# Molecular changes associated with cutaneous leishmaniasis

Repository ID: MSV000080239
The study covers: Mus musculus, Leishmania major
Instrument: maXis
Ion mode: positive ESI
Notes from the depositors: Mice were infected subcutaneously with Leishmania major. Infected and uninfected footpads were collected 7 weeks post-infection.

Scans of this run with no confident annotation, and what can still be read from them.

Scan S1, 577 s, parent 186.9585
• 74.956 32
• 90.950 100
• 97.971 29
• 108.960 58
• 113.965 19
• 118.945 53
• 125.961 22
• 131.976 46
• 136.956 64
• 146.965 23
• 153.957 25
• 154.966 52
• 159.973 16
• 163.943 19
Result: Likely inorganic or metal-containing ion.

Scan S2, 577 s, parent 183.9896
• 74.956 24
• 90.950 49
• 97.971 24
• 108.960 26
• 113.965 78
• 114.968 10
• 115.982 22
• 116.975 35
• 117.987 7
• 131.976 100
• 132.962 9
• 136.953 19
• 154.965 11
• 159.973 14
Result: Likely inorganic or metal-containing ion.

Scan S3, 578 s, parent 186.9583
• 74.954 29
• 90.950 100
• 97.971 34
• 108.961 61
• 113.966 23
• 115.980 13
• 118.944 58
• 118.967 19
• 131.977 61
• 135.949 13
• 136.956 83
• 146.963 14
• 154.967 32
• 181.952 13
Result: Likely inorganic or metal-containing ion.

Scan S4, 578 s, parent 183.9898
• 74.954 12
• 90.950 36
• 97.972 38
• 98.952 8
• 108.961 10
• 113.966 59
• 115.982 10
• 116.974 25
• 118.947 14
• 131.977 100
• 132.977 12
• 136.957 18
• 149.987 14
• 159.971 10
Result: Likely inorganic or metal-containing ion.

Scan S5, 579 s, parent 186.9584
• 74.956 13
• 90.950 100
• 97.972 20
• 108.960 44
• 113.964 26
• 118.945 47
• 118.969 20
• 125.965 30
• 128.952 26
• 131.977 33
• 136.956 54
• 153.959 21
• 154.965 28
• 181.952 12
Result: Likely inorganic or metal-containing ion.

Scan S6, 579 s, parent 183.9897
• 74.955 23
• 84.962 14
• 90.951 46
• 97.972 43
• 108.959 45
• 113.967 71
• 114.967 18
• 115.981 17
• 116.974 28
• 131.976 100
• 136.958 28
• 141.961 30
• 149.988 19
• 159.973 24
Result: Likely inorganic or metal-containing ion.

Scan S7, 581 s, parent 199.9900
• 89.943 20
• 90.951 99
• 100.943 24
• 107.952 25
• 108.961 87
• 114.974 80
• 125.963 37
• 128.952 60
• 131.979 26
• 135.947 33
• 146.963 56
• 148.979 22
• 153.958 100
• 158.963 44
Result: Likely inorganic or metal-containing ion.

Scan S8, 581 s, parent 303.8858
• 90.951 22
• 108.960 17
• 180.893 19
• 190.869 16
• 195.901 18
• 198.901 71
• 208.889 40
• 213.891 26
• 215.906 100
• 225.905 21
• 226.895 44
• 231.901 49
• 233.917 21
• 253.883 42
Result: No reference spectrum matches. Tentative formulas, best first: C4H5Cl2KNO6S+ (score 0.56, explains 80%). If right, neutral C4H5Cl2NO6S, [M+K]+. Under C4H5Cl2KNO6S+: assigned ions: 231.901 C2H5Cl2KNO3S+, 215.906 C2H5Cl2KNO2S+, 213.891 C2H3Cl2KNO2S+, 198.901 C4HCl2O3S+, 195.901 C4Cl2NO2S+.

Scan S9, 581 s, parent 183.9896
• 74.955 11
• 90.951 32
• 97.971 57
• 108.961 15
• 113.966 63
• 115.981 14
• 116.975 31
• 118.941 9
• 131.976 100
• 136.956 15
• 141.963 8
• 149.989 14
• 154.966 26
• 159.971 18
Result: Likely inorganic or metal-containing ion.

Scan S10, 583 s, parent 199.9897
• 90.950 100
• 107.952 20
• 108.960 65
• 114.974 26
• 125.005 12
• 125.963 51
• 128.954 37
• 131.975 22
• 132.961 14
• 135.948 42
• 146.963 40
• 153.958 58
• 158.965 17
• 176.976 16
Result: Likely inorganic or metal-containing ion.

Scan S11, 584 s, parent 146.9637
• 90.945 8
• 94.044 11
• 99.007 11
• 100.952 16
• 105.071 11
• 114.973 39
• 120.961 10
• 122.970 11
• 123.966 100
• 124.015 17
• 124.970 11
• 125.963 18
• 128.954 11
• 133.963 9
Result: Likely inorganic or metal-containing ion.

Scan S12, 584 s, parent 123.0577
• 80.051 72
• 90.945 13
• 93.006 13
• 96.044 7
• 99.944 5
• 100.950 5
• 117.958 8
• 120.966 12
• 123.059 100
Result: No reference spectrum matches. No confident formula. Mass differences fit HNCO to 80.051.

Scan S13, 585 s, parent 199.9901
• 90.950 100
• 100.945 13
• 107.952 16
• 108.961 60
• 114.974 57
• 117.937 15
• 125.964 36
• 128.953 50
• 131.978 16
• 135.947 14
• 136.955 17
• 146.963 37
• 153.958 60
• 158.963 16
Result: Likely inorganic or metal-containing ion.

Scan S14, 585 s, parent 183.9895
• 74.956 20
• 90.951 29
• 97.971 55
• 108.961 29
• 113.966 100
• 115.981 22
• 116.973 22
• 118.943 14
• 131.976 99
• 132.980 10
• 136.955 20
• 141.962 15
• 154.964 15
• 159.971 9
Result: Likely inorganic or metal-containing ion.

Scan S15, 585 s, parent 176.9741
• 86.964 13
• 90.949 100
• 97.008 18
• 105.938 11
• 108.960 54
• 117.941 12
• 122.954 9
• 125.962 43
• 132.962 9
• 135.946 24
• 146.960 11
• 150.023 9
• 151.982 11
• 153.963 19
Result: Likely inorganic or metal-containing ion. This scan alone may not settle the call.
